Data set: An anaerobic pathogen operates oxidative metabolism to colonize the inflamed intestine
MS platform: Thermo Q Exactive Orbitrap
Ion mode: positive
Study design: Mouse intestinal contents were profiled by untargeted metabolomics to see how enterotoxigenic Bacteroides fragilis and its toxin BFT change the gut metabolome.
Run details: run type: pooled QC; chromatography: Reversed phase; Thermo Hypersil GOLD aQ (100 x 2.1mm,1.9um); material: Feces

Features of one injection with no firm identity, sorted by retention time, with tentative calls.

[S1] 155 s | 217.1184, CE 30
55.0546 : 6 C4H7+ (C5H10N2O4 lost)
72.0808 : 100 C4H10N+ (C5H7NO4 lost)
84.0449 : 17 C4H6NO+ (C5H11NO3 lost)
84.0813 : 17 C5H10N+ (C4H7NO4 lost)
86.0969 : 21 C5H12N+ (C4H5NO4 lost)
88.0762 : 8 C4H10NO+ (C5H7NO3 lost)
129.0659 : 17 C5H9N2O2+ (C4H8O2 lost)
129.1023 : 5 C6H13N2O+ (C3H4O3 lost)
130.0500 : 71 C5H8NO3+ (C4H9NO lost)
147.0767 : 20 C5H11N2O3+ (C4H6O lost)
Annotation: [M+H]+ of C9H16N2O4; a weak lead is butyrylglutamine, CCCC(=O)NC(CCC(N)=O)C(=O)O or something close to it. Likely class: Carboxylic acids and derivatives. (p = 0.62) The spectrum may be mixed.
Chance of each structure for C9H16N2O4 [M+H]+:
- butyrylglutamine, CCCC(=O)NC(CCC(N)=O)C(=O)O: 0.29
- isobutyrylglutamine, CC(C)C(=O)NC(CCC(N)=O)C(=O)O: 0.04
- none of these: 0.67

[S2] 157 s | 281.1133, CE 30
70.0652 : 5 C4H8N+
72.0807 : 1
74.0601 : 2
84.0812 : 4
86.0968 : 1
120.0808 : 100 C8H10N+ (C5H7NO5 lost)
129.1022 : 1
134.0449 : 1
213.1234 : 1
281.1134 : 15 C13H17N2O5+ (precursor)
Annotation: [M+H]+ of C13H16N2O5; a weak lead is H-phe-asp-oh, NC(Cc1ccccc1)C(=O)NC(CC(=O)O)C(=O)O or something close to it. (p = 0.70).
Chance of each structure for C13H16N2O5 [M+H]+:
- H-phe-asp-oh, NC(Cc1ccccc1)C(=O)NC(CC(=O)O)C(=O)O: 0.70
- none of these: 0.30

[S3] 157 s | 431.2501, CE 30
58.0653 : 2
84.0812 : 4 C5H10N+
110.0964 : 19 C7H12N+
127.1230 : 6 C7H15N2+
173.1285 : 7 C8H17N2O2+
197.1285 : 6 C10H17N2O2+
215.1391 : 61 C10H19N2O3+
225.1228 : 2
326.2070 : 3 C16H28N3O4+ (C3H7NO3 lost)
431.2504 : 100 C19H35N4O7+ (precursor)
Annotation: Ion formula probably C19H35N4O7+. This spectrum alone may not be enough to confirm it. (p = 0.72)

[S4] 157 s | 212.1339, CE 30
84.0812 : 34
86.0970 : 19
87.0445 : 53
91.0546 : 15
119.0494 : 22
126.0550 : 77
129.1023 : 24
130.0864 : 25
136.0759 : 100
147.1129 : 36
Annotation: Unknown.

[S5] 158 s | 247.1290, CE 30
55.0546 : 3
72.0808 : 100 C4H10N+ valine immonium
84.0449 : 42 C4H6NO+ (C6H13NO4 lost)
118.0862 : 99 C5H12NO2+ from *NC(C(=O)O)C(C)C
130.0499 : 20 C5H8NO3+ from *C(=O)CCC(N)C(=O)O
156.1022 : 6 C8H14NO2+ (C2H5NO3 lost)
184.0969 : 29 C9H14NO3+ (CH5NO2 lost)
229.1179 : 3
230.1024 : 23 C10H16NO5+ (NH3 lost)
247.1290 : 66 C10H19N2O5+ (precursor)
Annotation: Likely gamma-glutamylvaline, CC(C)C(NC(=O)CCC(N)C(=O)O)C(=O)O (C10H18N2O5, [M+H]+). Likely class: Carboxylic acids and derivatives. (p = 0.71).
Chance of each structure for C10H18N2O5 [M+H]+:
- gamma-glutamylvaline, CC(C)C(NC(=O)CCC(N)C(=O)O)C(=O)O: 0.71
- 2-amino-5-[[(1S)-1-carboxybutyl]amino]-5-oxopentanoic acid, CCCC(NC(=O)CCC(N)C(=O)O)C(=O)O: 0.04
- none of these: 0.25

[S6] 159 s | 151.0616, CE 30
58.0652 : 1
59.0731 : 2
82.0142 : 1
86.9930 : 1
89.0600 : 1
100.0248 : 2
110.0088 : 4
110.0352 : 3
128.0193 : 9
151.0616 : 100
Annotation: Ion formula C6H7N4O+; adduct and structure open. Possibly formed in the source.

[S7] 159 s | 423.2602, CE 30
70.0652 : 23 C4H8N+
84.0813 : 34 C5H10N+
86.0970 : 25 C5H12N+
129.1025 : 18 C6H13N2O+
130.0867 : 18 C6H12NO2+
136.0759 : 46 C8H10NO+
147.1130 : 48 C6H15N2O2+
249.1597 : 14 C14H21N2O2+ (C7H14N2O3 lost)
405.1682 : 16
423.2628 : 100 C21H35N4O5+ (precursor)
Annotation: [M+H]+ of C21H34N4O5; a weak lead is tyrosylisoleucyllysine, CCC(C)C(NC(=O)C(N)Cc1ccc(O)cc1)C(=O)NC(CCCCN)C(=O)O or something close to it. (p = 0.52).
Chance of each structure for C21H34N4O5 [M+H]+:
- tyrosylleucyllysine, CC(C)CC(NC(=O)C(N)Cc1ccc(O)cc1)C(=O)NC(CCCCN)C(=O)O: 0.18
- tyrosylisoleucyllysine, CCC(C)C(NC(=O)C(N)Cc1ccc(O)cc1)C(=O)NC(CCCCN)C(=O)O: 0.04
- none of these: 0.78

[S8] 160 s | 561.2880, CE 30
70.0652 : 43 C4H8N+
72.0808 : 32 C4H10N+
74.0600 : 12 C3H8NO+
129.1024 : 7 C6H13N2O+
203.1025 : 100 C8H15N2O4+
252.1354 : 15 C12H18N3O3+
270.1447 : 14 C12H20N3O4+
341.1818 : 28
359.1916 : 28 C14H31O10+
561.2950 : 25 C23H41N6O10+ (precursor)
Annotation: Ion formula probably C23H41N6O10+. (p = 0.51)

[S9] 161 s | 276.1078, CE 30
72.0808 : 6 C4H10N+
74.0601 : 8 C3H8NO+
98.0604 : 6 C5H8NO+ (C6H10O6 lost)
126.0551 : 19 C6H8NO2+ (C5H10O5 lost)
138.0551 : 100 C7H8NO2+ (C4H10O5 lost)
144.0657 : 24 C6H10NO3+ (C5H8O4 lost)
159.0766 : 10
168.0657 : 28 C8H10NO3+ (C3H8O4 lost)
186.0763 : 29 C8H12NO4+ (C3H6O3 lost)
276.1076 : 16 C11H18NO7+ (precursor)
Annotation: Likely N-Acetylmuramic Acid, CC(=O)NC1C(O)OC(CO)C(O)C1OC(C)C(=O)O (C11H19NO8, [M+H-H2O]+). Likely class: Organooxygen compounds. (p = 0.75).
Chance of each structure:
- N-Acetylmuramic Acid, CC(=O)NC1C(O)OC(CO)C(O)C1OC(C)C(=O)O as [M+H-H2O]+: 0.75
- CC(O)=NC1C2OCC(O2)C(O)C1OC(C)C(=O)O as [M+H]+: 0.13
- none of these: 0.12

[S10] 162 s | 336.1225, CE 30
84.0812 : 41 C5H10N+
104.0528 : 18 C4H10NS+
126.0912 : 14 C7H12NO+
130.0864 : 29 C6H12NO2+
133.0319 : 12 C5H9O2S+
150.0585 : 55 C5H12NO2S+ (C7H10N2O4 lost)
159.0765 : 35 C6H11N2O3+ (C6H11NO3S lost)
165.0661 : 100 C8H9N2O2+ (C4H13NO4S lost)
172.0971 : 20 C8H14NO3+ (C4H8N2O3S lost)
187.0714 : 22 C7H11N2O4+ (C5H11NO2S lost)
Annotation: [M+H]+ of C12H21N3O6S; a weak lead is Asp-Ala-Met, CSCCC(NC(=O)C(C)NC(=O)C(N)CC(=O)O)C(=O)O or something close to it. (p = 0.51).
Chance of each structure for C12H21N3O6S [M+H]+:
- Asp-Ala-Met, CSCCC(NC(=O)C(C)NC(=O)C(N)CC(=O)O)C(=O)O: 0.32
- CSCCC(NC=O)C(=O)NC(C)C(=O)NC(CO)C(=O)O: 0.08
- none of these: 0.60

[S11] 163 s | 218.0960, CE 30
70.0651 : 1
114.0662 : 100 C4H8N3O+ (C4H8OS lost)
136.0760 : 1
145.0764 : 2
152.0819 : 3
200.0860 : 3
218.0962 : 23 C8H16N3O2S+ (precursor)
Annotation: Ion formula probably C8H16N3O2S+. (p = 0.67)

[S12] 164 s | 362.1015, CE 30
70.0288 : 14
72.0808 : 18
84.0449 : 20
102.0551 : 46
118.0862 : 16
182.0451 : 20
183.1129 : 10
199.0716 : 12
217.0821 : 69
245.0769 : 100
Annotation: Ranked ion formulas (unconfirmed): C13H20N3O7S+ (score 0.70, explains 97%). The first would be C13H19N3O7S as [M+H]+. Under C13H20N3O7S+: fragment formulas: 245.0769 C9H13N2O6+, 217.0821 C8H13N2O5+, 199.0716 C8H11N2O4+, 183.1129 C9H15N2O2+, 182.0451 C8H8NO4+, 118.0862 C5H12NO2+, 102.0551 C4H8NO2+, 84.0449 C4H6NO+, 72.0808 C4H10N+, 70.0288 C3H4NO+. The spectrum may be mixed.

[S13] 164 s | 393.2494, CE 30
72.0808 : 20 C4H10N+
84.0814 : 18 C5H10N+
120.0808 : 54 C8H10N+
129.1022 : 12 C6H13N2O+
130.0864 : 20 C6H12NO2+
147.1128 : 39 C6H15N2O2+
219.1495 : 24 C13H19N2O+ (C7H14N2O3 lost)
246.1809 : 8 C11H24N3O3+ (C9H9NO lost)
247.1450 : 6 C14H19N2O2+ (C6H14N2O2 lost)
393.2497 : 100 C20H33N4O4+ (precursor)
Annotation: [M+H]+ of C20H32N4O4; a weak lead is valylphenylalanyllysine, CC(C)C(N)C(=O)NC(Cc1ccccc1)C(=O)NC(CCCCN)C(=O)O or something close to it. Likely class: Polypeptides. (p = 0.67).
Chance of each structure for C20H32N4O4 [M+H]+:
- valylphenylalanyllysine, CC(C)C(N)C(=O)NC(Cc1ccccc1)C(=O)NC(CCCCN)C(=O)O: 0.67
- none of these: 0.33

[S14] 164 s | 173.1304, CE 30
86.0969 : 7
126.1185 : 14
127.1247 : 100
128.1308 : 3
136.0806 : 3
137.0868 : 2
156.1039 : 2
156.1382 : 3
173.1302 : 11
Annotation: Neutral losses: CH2O2 to 127.1247. By mass alone: 86.0969 C5H12N+.

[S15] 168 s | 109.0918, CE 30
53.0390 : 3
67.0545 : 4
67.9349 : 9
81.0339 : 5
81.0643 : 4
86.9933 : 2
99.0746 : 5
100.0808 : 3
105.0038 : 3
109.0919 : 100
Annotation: Unknown.

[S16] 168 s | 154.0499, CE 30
110.0601 : 1 C6H8NO+ (CO2 lost)
126.0550 : 1 C6H8NO2+ (CO lost)
154.0499 : 100 C7H8NO3+ (precursor)
Annotation: C7H8NO3+; most likely C7H7NO3 as [M+H]+. No structure assigned. (p = 0.78)

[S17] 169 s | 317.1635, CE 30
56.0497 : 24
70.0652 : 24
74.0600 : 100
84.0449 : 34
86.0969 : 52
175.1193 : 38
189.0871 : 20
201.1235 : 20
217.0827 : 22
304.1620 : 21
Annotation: By mass alone: 86.0969 C5H12N+, 84.0449 C4H6NO+, 74.0600 C3H8NO+, 70.0652 C4H8N+, 56.0497 C3H6N+.

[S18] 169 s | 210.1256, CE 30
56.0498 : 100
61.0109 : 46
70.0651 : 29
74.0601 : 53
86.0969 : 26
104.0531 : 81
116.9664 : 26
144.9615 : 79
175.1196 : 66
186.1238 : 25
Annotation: By mass alone: 86.0969 C5H12N+, 74.0601 C3H8NO+, 70.0651 C4H8N+, 56.0498 C3H6N+.

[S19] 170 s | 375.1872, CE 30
84.0450 : 8 C4H6NO+
86.0969 : 32 C5H12N+
101.0711 : 5 C4H9N2O+
130.0500 : 44 C5H8NO3+
147.0765 : 100 C5H11N2O3+
183.1131 : 5 C9H15N2O2+ (C6H12N2O5 lost)
201.1236 : 28 C9H17N2O3+ (C6H10N2O4 lost)
215.1389 : 6 C10H19N2O3+ (C5H8N2O4 lost)
229.1183 : 5 C10H17N2O4+ (C5H10N2O3 lost)
375.1870 : 14 C15H27N4O7+ (precursor)
Annotation: [M+H]+ of C15H26N4O7; a weak lead is Asp-Ile-Gln, CCC(C)C(NC(=O)C(N)CC(=O)O)C(=O)NC(CCC(N)=O)C(=O)O or something close to it. Likely class: Polypeptides. (p = 0.51).
Chance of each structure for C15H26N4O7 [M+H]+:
- Asp-Ile-Gln, CCC(C)C(NC(=O)C(N)CC(=O)O)C(=O)NC(CCC(N)=O)C(=O)O: 0.37
- none of these: 0.63

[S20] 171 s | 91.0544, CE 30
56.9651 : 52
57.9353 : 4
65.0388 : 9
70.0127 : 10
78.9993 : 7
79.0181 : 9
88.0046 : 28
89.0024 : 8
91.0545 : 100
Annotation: Ion formula probably C7H7+. Possibly formed in the source. The spectrum may be mixed.

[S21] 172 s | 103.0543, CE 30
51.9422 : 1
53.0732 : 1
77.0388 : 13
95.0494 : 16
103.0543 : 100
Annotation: Ion formula probably C8H7+. Possibly formed in the source.

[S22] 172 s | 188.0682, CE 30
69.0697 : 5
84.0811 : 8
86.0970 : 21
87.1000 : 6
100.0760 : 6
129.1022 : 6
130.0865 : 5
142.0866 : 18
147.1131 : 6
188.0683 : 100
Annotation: Ion formula C9H11NNaO2+; adduct and structure open. Another ion of the same compound would help confirm this.

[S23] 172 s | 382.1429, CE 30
84.0812 : 6 C5H10N+
110.0715 : 6 C5H8N3+
114.0370 : 11 C5H8NS+
120.0808 : 83 C8H10N+
136.0757 : 23 C8H10NO+
166.0864 : 100 C9H12NO2+
189.0694 : 83
217.0639 : 16 C8H13N2O3S+ (C9H11NO2 lost)
265.1185 : 10 C13H17N2O4+ (C4H7NOS lost)
293.1139 : 14 C14H17N2O5+ (C3H7NS lost)
Annotation: Ion formula probably C17H24N3O5S+. (p = 0.51)

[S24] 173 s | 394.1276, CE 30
70.0288 : 19 C3H4NO+
84.0448 : 23 C4H6NO+
102.0550 : 48 C4H8NO2+
104.0528 : 17 C4H10NS+
150.0582 : 46 C5H12NO2S+
166.0534 : 14 C5H12NO3S+
182.0448 : 22 C8H8NO4+
217.0820 : 73 C8H13N2O5+ (C6H11NO3S lost)
245.0769 : 100 C9H13N2O6+ (C5H11NO2S lost)
348.1192 : 14
Annotation: [M+H]+ of C14H23N3O8S; a weak lead is Asp-Glu-Met, CSCCC(NC(=O)C(CCC(=O)O)NC(=O)C(N)CC(=O)O)C(=O)O or something close to it. (p = 0.51).
Chance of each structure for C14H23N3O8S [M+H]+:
- Asp-Glu-Met, CSCCC(NC(=O)C(CCC(=O)O)NC(=O)C(N)CC(=O)O)C(=O)O: 0.13
- none of these: 0.87

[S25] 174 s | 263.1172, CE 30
84.0815 : 3
114.0662 : 100 C4H8N3O+ (C5H11NO2S lost)
120.0807 : 3
133.0318 : 3
150.0585 : 7 C5H12NO2S+ (C4H7N3O lost)
157.0761 : 2
175.0875 : 2
203.0823 : 2
221.0951 : 3
263.1181 : 44 C9H19N4O3S+ (precursor)
Annotation: [M+H]+ of C9H18N4O3S; a weak lead is CSCCC(NC(=O)CN(C)C(=N)N)C(=O)O or something close to it. Likely class: Carboxylic acids and derivatives. (p = 0.66).
Chance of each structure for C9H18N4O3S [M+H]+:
- CSCCC(NC(=O)CN(C)C(=N)N)C(=O)O: 0.66
- none of these: 0.34

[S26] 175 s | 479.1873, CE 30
84.0449 : 5 C4H6NO+
84.0816 : 7 C5H10N+
126.0549 : 24 C6H8NO2+
138.0551 : 89 C7H8NO2+
144.0653 : 18 C6H10NO3+
168.0658 : 28 C8H10NO3+
186.0761 : 38 C8H12NO4+
204.0868 : 100 C8H14NO5+
276.1073 : 4 C11H18NO7+
479.1912 : 7 C19H31N2O12+ (precursor)
Annotation: [M+H-H2O]+ of C19H32N2O13; probably (NAG)(NAM)-None, CC(=O)NC1C(OC2C(CO)OC(O)C(NC(C)=O)C2OC(C)C(=O)O)OC(CO)C(O)C1O or a near isomer. Likely class: Organooxygen compounds. (p = 0.82).
Chance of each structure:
- (NAG)(NAM)-None, CC(=O)NC1C(OC2C(CO)OC(O)C(NC(C)=O)C2OC(C)C(=O)O)OC(CO)C(O)C1O as [M+H-H2O]+: 0.48
- (NAG)(anNAM)-None, CC(=O)NC1C(OC2C3COC(O3)C(NC(C)=O)C2OC(C)C(=O)O)OC(CO)C(O)C1O as [M+H]+: 0.07
- beta-MurNAc-(1->4)-GlcpNAc, CC(=O)NC1C(O)OC(CO)C(OC2OC(CO)C(O)C(OC(C)C(=O)O)C2NC(C)=O)C1O as [M+H-H2O]+: 0.07
- CC(=O)NC1C(OC(=O)C(C)OC2C(O)C(CO)OC(O)C2NC(C)=O)OC(CO)C(O)C1O as [M+H-H2O]+: 0.03
- none of these: 0.35

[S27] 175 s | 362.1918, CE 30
86.0968 : 70 C5H12N+
102.0550 : 7 C4H8NO2+
120.0655 : 26 C4H10NO3+
129.0657 : 5 C5H9N2O2+
155.1178 : 9 C8H15N2O+
197.1287 : 11 C10H17N2O2+ (C5H11NO5 lost)
201.1234 : 100 C9H17N2O3+ (C6H11NO4 lost)
215.1391 : 24 C10H19N2O3+ (C5H9NO4 lost)
229.1183 : 38 C10H17N2O4+ (C5H11NO3 lost)
243.1340 : 9 C11H19N2O4+ (C4H9NO3 lost)
Annotation: Ion formula probably C15H28N3O7+. This spectrum alone may not be enough to confirm it. (p = 0.63) The spectrum may be mixed.

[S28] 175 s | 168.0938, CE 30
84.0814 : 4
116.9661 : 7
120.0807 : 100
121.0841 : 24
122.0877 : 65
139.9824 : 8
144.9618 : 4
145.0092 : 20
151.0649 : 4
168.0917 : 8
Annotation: Neutral losses: CH2O2 to 122.0877. The spectrum may be mixed.

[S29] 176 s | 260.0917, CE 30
84.0812 : 31
86.0968 : 28
96.0446 : 93 C5H6NO+ (C9H8O3 lost)
123.0439 : 36 C7H7O2+ (C7H7NO2 lost)
129.1022 : 38
130.0863 : 24
147.0440 : 21 C9H7O2+ (C5H7NO2 lost)
147.1128 : 39
165.0547 : 40 C9H9O3+ (C5H5NO lost)
260.0915 : 100 C14H14NO4+ (precursor)
Annotation: C14H14NO4+; most likely C14H14NO4 as [M]+. No structure assigned. (p = 0.79).
Chance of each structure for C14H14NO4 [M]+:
- O=C(O)C(Cc1ccc(O)cc1)[n+]1cccc(O)c1 (in silico): 0.21
- none of these: 0.79

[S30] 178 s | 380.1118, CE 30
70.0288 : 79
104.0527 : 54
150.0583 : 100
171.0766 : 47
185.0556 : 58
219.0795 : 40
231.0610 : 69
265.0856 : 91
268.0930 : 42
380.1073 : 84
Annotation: Ranked ion formulas (unconfirmed): C13H22N3O8S+ (score 0.51, explains 96%). The first would be C13H21N3O8S as [M+H]+. Under C13H22N3O8S+: main product ions: 268.0930 C11H14N3O5+, 265.0856 C9H17N2O5S+, 231.0610 C8H11N2O6+, 219.0795 C8H15N2O3S+, 185.0556 C7H9N2O4+, 171.0766 C7H11N2O3+, 150.0583 C5H12NO2S+, 104.0527 C4H10NS+, 70.0288 C3H4NO+.

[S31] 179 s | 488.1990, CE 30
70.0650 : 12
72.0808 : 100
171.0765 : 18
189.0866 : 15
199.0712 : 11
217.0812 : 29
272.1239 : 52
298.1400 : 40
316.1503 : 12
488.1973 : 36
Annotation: By mass alone: 171.0765 C7H11N2O3+, 72.0808 C4H10N+, 70.0650 C4H8N+. Ranked ion formulas (unconfirmed): C19H30N5O10+ (score 0.35, explains 89%).

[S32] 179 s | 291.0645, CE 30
84.0814 : 23 C5H10N+
86.0967 : 18 C5H12N+
100.0758 : 49 C5H10NO+ (C5H5NO5S lost)
120.0649 : 15 C4H10NO3+ (C6H5NO3S lost)
136.0759 : 17 C8H10NO+ (C2H5NO5S lost)
140.0170 : 24 C6H6NOS+ (C4H9NO5 lost)
146.0813 : 44 C6H12NO3+ (C4H3NO3S lost)
245.1498 : 36
255.0436 : 37 C10H11N2O4S+ (2 H2O lost)
273.0542 : 100 C10H13N2O5S+ (H2O lost)
Annotation: Ion formula probably C10H15N2O6S+. (p = 0.58) The spectrum may be mixed.

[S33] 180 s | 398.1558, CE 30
110.0711 : 11 C5H8N3+
120.0656 : 8 C4H10NO3+
126.0552 : 8 C6H8NO2+
136.0759 : 85 C8H10NO+
182.0816 : 18 C9H12NO3+
189.0871 : 23 C7H13N2O4+
217.0819 : 32 C8H13N2O5+ (C9H11NO3 lost)
251.1028 : 100 C12H15N2O4+ (C5H9NO4 lost)
279.0970 : 26 C13H15N2O5+ (C4H9NO3 lost)
380.1442 : 25
Annotation: [M+H]+ of C17H23N3O8; a weak lead is Asp-Tyr-Thr, CC(O)C(NC(=O)C(Cc1ccc(O)cc1)NC(=O)C(N)CC(=O)O)C(=O)O or something close to it. Likely class: Polypeptides. (p = 0.52)

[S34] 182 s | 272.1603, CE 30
70.0652 : 100 C4H8N+
72.0810 : 15 C4H10N+
84.0813 : 7 C5H10N+ (C7H12N2O4 lost)
86.0968 : 9 C5H12N+ (C7H10N2O4 lost)
116.0704 : 9 C5H10NO2+ (C7H12N2O2 lost)
127.0866 : 96 C6H11N2O+ (C6H11NO3 lost)
155.0816 : 87 C7H11N2O2+ (C5H11NO2 lost)
173.0924 : 7 C7H13N2O3+ (C5H9NO lost)
215.1388 : 28 C10H19N2O3+ (C2H3NO lost)
272.1606 : 42 C12H22N3O4+ (precursor)
Annotation: [M+H]+ of C12H21N3O4; a weak lead is Gly-Pro-Val, CC(C)C(NC(=O)C1CCCN1C(=O)CN)C(=O)O or something close to it. Likely class: Polypeptides. (p = 0.68).
Chance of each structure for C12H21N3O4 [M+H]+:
- Gly-Pro-Val, CC(C)C(NC(=O)C1CCCN1C(=O)CN)C(=O)O: 0.68
- none of these: 0.32
